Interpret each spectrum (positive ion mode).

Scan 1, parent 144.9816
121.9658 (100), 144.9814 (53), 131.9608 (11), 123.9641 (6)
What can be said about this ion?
Likely inorganic or metal-containing ion. Eluted at 11.4 min.

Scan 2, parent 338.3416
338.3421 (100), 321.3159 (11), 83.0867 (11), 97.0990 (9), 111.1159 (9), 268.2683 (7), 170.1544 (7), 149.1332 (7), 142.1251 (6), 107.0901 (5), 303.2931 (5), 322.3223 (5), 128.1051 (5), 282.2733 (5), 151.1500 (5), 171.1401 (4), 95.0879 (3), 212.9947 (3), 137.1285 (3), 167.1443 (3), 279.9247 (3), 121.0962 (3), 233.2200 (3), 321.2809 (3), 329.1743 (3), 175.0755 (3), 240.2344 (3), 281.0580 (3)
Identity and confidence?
Likely the lipid FA 22:1 amide (C22H43NO, [M+H]+). Eluted at 11.4 min.

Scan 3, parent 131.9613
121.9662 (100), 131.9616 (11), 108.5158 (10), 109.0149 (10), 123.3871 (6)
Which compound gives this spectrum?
Likely inorganic or metal-containing ion. This scan alone may not settle the call. Eluted at 11.6 min.

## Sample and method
Species: Citrus medica
Instrument: maXis 4G
Run details: strain: Citron; extract: ethanol; material: leaf
Project: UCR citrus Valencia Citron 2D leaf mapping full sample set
